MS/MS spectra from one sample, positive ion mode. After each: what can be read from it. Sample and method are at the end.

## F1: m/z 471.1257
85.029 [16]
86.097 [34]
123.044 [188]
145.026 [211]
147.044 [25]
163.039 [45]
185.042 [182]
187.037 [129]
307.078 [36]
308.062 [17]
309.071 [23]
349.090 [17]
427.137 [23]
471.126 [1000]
Neutral losses: CO2 to 427.137, C6H10O5 to 309.071. Small ions: 86.097 C5H12N+, 85.029 C4H5O2+. Often a marker: 86.097 (leucine or isoleucine immonium); isomers are possible. tR 2.6 min.

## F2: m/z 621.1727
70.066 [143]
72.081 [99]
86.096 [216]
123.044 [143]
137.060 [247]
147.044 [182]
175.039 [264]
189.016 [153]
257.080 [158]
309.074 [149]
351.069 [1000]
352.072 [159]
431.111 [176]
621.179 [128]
Small ions: 86.096 C5H12N+, 72.081 C4H10N+, 70.066 C4H8N+. Often a marker: 86.096 (leucine or isoleucine immonium); isomers are possible. tR 2.8 min.

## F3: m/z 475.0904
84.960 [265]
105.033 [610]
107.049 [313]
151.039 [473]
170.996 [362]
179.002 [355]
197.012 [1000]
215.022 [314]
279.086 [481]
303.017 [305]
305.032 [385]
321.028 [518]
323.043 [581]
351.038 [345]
Not annotated. tR 3.1 min.

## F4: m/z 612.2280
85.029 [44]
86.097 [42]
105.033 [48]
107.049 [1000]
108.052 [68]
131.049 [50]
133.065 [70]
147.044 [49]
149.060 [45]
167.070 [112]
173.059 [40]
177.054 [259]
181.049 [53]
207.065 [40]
Likely formula C28H34O14 ([M+NH4]+, ion C28H38NO14+). Confidence 0.83. tR 3.1 min.
Assigned peaks: 181.049 C9H9O4+; 177.054 C10H9O3+; 173.059 C11H9O2+; 167.070 C9H11O3+; 149.060 C9H9O2+; 147.044 C9H7O2+; 133.065 C9H9O+; 131.049 C9H7O+; 107.049 C7H7O+; 105.033 C7H5O+; 85.029 C4H5O2+

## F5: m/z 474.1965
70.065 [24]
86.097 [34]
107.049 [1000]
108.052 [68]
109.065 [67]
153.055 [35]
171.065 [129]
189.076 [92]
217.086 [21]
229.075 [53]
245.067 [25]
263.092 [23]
Likely formula C21H28O11 ([M+NH4]+, ion C21H32NO11+). Confidence 0.87. tR 2.8 min.
Assigned peaks: 189.076 C8H13O5+; 171.065 C8H11O4+; 109.065 C7H9O+; 107.049 C7H7O+

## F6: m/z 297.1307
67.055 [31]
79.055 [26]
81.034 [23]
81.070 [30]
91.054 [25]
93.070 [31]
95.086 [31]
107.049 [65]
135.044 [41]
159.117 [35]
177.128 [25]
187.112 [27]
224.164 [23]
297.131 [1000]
Small ions: 159.117 C12H15+, 95.086 C7H11+, 93.070 C7H9+, 91.054 C7H7+, 81.070 C6H9+, 81.034 C5H5O+, 79.055 C6H7+, 67.055 C5H7+. Often a marker: 91.054 (benzyl or tropylium); isomers are possible. tR 2.8 min.

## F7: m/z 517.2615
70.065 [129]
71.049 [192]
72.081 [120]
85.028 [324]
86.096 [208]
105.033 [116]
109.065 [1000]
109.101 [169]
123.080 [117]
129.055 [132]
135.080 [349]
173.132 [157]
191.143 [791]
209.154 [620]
Small ions: 173.132 C13H17+, 109.101 C8H13+, 86.096 C5H12N+, 85.028 C4H5O2+, 72.081 C4H10N+, 71.049 C4H7O+, 70.065 C4H8N+. Often a marker: 86.096 (leucine or isoleucine immonium); isomers are possible. tR 2.6 min.

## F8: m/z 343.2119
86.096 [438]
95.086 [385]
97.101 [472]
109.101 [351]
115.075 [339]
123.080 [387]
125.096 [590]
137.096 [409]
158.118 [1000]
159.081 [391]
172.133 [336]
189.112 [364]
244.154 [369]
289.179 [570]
Neutral losses: 3 H2O to 289.179. Small ions: 109.101 C8H13+, 97.101 C7H13+, 95.086 C7H11+, 86.096 C5H12N+. Often a marker: 86.096 (leucine or isoleucine immonium); isomers are possible. Ranked ion formulas (unconfirmed): C19H27N4O2+, score 0.08. tR 3.2 min.

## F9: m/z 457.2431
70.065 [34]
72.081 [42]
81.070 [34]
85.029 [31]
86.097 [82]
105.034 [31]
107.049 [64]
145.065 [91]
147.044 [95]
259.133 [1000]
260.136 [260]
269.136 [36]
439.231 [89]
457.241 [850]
Small ions: 86.097 C5H12N+. Ranked ion formulas (unconfirmed): C24H33N4O5+, score 0.32. tR 3.1 min.

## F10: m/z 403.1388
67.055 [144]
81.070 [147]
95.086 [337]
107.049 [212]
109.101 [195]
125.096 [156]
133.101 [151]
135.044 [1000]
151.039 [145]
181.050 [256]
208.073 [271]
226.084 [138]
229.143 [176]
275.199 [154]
Ion formula probably C21H23O8+. Confidence 0.59. tR 3.2 min.
Assigned peaks: 226.084 C11H14O5+•; 208.073 C11H12O4+•; 181.050 C9H9O4+; 151.039 C8H7O3+; 135.044 C8H7O2+; 133.101 C10H13+; 125.096 C8H13O+; 109.101 C8H13+; 107.049 C7H7O+; 95.086 C7H11+; 81.070 C6H9+; 67.055 C5H7+

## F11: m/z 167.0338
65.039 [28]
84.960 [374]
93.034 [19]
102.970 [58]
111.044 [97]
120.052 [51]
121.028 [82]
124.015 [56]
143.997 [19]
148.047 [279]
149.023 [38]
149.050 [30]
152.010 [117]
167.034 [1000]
Likely formula C8H6O4 ([M+H]+, ion C8H7O4+). tR 2.8 min.

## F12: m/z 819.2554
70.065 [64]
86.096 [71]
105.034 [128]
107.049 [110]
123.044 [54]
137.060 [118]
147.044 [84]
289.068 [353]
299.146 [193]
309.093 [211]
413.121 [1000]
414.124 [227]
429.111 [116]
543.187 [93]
Small ions: 86.096 C5H12N+, 70.065 C4H8N+. tR 3.1 min.

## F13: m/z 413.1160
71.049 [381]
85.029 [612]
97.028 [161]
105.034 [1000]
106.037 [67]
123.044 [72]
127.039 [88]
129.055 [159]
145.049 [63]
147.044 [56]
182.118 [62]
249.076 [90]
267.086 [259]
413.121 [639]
Small ions: 85.029 C4H5O2+, 71.049 C4H7O+. tR 2.8 min.

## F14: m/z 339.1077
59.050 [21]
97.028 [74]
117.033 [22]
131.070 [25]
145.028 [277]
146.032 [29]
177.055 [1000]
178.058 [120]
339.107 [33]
Tentatively HY-N2723, COc1cc(C=CC(=O)OCC2OC(O)C(O)C(O)C2O)ccc1O or a related isomer (C16H20O9, [M+H-H2O]+). Class: Cinnamic acids and derivatives. Confidence 0.51. tR 2.9 min.
Assigned peaks: 339.107 C16H19O8+ precursor; 177.055 C10H9O3+; 145.028 C9H5O2+; 97.028 C5H5O2+
Chance of each structure for C16H20O9 [M+H-H2O]+: 19% HY-N2723, COc1cc(C=CC(=O)OCC2OC(O)C(O)C(O)C2O)ccc1O; 14% Feruloyl Hexoside, COc1cc(C=CC(=O)OC2OC(CO)C(O)C(O)C2O)ccc1O; 67% none of these

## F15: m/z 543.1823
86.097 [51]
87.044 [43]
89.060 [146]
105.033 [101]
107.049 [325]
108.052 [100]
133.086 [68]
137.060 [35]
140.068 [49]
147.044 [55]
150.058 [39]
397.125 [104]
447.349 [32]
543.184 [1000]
Neutral losses: C6H10O4 to 397.125. Small ions: 89.060 C4H9O2+, 87.044 C4H7O2+, 86.097 C5H12N+. Often a marker: 89.060 (polyethylene glycol unit), 86.097 (leucine or isoleucine immonium); isomers are possible. tR 3.2 min.

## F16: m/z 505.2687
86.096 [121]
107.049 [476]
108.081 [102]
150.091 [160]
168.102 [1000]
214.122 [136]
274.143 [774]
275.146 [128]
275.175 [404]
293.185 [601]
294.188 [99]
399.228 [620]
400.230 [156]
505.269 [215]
Likely formula C30H36N2O5 ([M+H]+, ion C30H37N2O5+). Confidence 0.76. tR 3.2 min.
Assigned peaks: 505.269 C30H37N2O5+ precursor; 399.228 C23H31N2O4+; 293.185 C16H25N2O3+; 275.175 C16H23N2O2+; 274.143 C16H20NO3+; 214.122 C14H16NO+; 168.102 C9H14NO2+; 150.091 C9H12NO+; 108.081 C7H10N+; 107.049 C7H7O+; 86.096 C5H12N+

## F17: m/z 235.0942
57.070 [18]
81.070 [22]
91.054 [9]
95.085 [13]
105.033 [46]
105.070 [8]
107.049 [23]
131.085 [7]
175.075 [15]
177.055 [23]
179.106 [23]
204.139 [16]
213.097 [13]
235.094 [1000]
Ion formula probably C11H16NaO4+. Confidence 0.61. tR 2.9 min.
Assigned peaks: 235.094 C11H16NaO4+ precursor; 175.075 C11H11O2+; 131.085 C10H11+; 107.049 C7H7O+; 105.070 C8H9+; 105.033 C7H5O+; 95.085 C7H11+; 91.054 C7H7+; 81.070 C6H9+; 57.070 C4H9+

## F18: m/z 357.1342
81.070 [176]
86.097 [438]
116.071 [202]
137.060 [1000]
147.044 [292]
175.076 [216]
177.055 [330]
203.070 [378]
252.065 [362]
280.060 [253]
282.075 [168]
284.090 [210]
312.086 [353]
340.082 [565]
Small ions: 116.071 C5H10NO2+, 86.097 C5H12N+, 81.070 C6H9+. Often a marker: 86.097 (leucine or isoleucine immonium); isomers are possible. tR 2.8 min.

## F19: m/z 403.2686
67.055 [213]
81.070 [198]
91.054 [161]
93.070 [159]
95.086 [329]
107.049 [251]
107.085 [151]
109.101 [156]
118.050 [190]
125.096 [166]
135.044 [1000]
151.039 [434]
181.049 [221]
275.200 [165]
Small ions: 118.050 C4H8NO3+, 109.101 C8H13+, 107.085 C8H11+, 95.086 C7H11+, 93.070 C7H9+, 91.054 C7H7+, 81.070 C6H9+, 67.055 C5H7+. Often a marker: 91.054 (benzyl or tropylium); isomers are possible. tR 3.2 min.

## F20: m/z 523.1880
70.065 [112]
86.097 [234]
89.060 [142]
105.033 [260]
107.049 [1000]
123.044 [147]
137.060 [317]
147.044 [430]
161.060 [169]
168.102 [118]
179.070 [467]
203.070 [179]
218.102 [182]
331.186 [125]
Small ions: 89.060 C4H9O2+, 86.097 C5H12N+, 70.065 C4H8N+. Often a marker: 86.097 (leucine or isoleucine immonium); isomers are possible. Ranked ion formulas (unconfirmed): C19H31N4O13+, score 0.15. tR 2.8 min.

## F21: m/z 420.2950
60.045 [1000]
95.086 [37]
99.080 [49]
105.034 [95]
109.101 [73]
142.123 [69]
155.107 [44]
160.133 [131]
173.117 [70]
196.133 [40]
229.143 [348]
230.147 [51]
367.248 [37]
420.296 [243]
Ranked ion formulas (unconfirmed): C21H42NO7+, score 0.89. Top candidate: [M+H]+ of C21H41NO7. If C21H42NO7+: fragment formulas: 229.143 C12H21O4+, 196.133 C11H18NO2+, 173.117 C9H17O3+, 160.133 C8H18NO2+, 155.107 C9H15O2+, 142.123 C8H16NO+, 109.101 C8H13+, 105.034 C7H5O+, 99.080 C6H11O+, 60.045 C2H6NO+. tR 3.1 min.

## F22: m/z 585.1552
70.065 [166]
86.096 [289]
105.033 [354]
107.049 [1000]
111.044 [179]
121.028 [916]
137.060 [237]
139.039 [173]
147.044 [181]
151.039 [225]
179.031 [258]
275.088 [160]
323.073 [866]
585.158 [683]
Small ions: 86.096 C5H12N+, 70.065 C4H8N+. Often a marker: 70.065 (proline immonium); isomers are possible. tR 3.1 min.

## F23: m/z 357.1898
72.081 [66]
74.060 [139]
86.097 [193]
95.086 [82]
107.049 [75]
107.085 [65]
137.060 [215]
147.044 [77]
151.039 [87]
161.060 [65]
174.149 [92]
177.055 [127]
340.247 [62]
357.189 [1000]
Small ions: 107.085 C8H11+, 95.086 C7H11+, 86.097 C5H12N+, 74.060 C3H8NO+, 72.081 C4H10N+. Often a marker: 86.097 (leucine or isoleucine immonium); isomers are possible. tR 3.0 min.

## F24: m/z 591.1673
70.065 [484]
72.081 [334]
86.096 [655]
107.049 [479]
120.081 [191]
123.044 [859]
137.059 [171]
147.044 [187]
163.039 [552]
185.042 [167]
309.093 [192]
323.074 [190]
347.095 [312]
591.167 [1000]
Small ions: 120.081 C8H10N+, 86.096 C5H12N+, 72.081 C4H10N+, 70.065 C4H8N+. Often a marker: 120.081 (phenylalanine immonium), 86.096 (leucine or isoleucine immonium), 70.065 (proline immonium); isomers are possible. tR 2.6 min.

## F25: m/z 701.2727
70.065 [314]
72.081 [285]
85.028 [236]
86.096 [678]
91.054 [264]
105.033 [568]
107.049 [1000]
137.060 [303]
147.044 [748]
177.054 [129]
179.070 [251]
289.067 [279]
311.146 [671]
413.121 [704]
Small ions: 91.054 C7H7+, 86.096 C5H12N+, 85.028 C4H5O2+, 72.081 C4H10N+, 70.065 C4H8N+. Often a marker: 91.054 (benzyl or tropylium), 86.096 (leucine or isoleucine immonium), 70.065 (proline immonium); isomers are possible. tR 3.2 min.

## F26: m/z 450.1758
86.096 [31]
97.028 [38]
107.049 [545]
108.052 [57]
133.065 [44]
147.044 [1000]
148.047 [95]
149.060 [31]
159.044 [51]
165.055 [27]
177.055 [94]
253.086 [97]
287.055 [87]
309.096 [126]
Tentatively O=C(C=Cc1ccc(O)cc1)OC1C(Oc2ccccc2CO)OC(CO)C(O)C1O or a related isomer (C22H24O9, [M+NH4]+). Class: Cinnamic acids and derivatives. Confidence 0.50. tR 3.0 min.
Assigned peaks: 309.096 C15H17O7+; 287.055 C15H11O6+; 253.086 C16H13O3+; 177.055 C10H9O3+; 159.044 C10H7O2+; 147.044 C9H7O2+; 133.065 C9H9O+; 107.049 C7H7O+

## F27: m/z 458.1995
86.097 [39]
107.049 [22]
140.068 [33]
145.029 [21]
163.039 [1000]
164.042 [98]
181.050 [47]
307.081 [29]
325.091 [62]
Likely O=C(C=Cc1ccc(O)c(O)c1)OCC1OC(OC2CCCCC2O)C(O)C(O)C1O or a close isomer (C21H28O10, [M+NH4]+). Class: Cinnamic acids and derivatives. Confidence 0.89. tR 2.8 min.
Assigned peaks: 325.091 C15H17O8+; 181.050 C9H9O4+; 163.039 C9H7O3+
Chance of each structure for C21H28O10 [M+NH4]+: 30% O=C(C=Cc1ccc(O)c(O)c1)OC1C(O)C(CO)OC(OC2CCCCC2O)C1O; 19% Grandidentoside, O=C(C=Cc1ccc(O)c(O)c1)OC1C(OC2CCCCC2O)OC(CO)C(O)C1O; 8% O=C(C=Cc1ccc(O)c(O)c1)OCC1OC(OC2CCCCC2O)C(O)C(O)C1O; 43% none of these

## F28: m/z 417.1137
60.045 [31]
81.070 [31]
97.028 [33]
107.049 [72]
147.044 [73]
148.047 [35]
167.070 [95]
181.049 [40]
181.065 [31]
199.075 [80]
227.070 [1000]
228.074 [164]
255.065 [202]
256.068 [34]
Ranked ion formulas (unconfirmed): C16H21N2O11+, score 0.21. tR 2.9 min.

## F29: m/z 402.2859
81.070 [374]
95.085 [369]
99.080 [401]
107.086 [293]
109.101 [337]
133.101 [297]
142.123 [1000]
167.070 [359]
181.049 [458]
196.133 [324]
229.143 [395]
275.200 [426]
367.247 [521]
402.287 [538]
Ion formula probably C21H40NO6+. Confidence 0.54. tR 2.9 min.
Assigned peaks: 402.287 C21H40NO6+ precursor; 367.247 C21H35O5+; 275.200 C18H27O2+; 229.143 C12H21O4+; 196.133 C11H18NO2+; 181.049 C9H9O4+; 167.070 C9H11O3+; 142.123 C8H16NO+; 133.101 C10H13+; 109.101 C8H13+; 107.086 C8H11+; 99.080 C6H11O+; 95.085 C7H11+; 81.070 C6H9+

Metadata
Species: Mus musculus
Acquired on: Q Exactive
Material: feces
Strain: C57BL/6N
Method: C18 UHPLC, Q Exactive, positive mode
Project: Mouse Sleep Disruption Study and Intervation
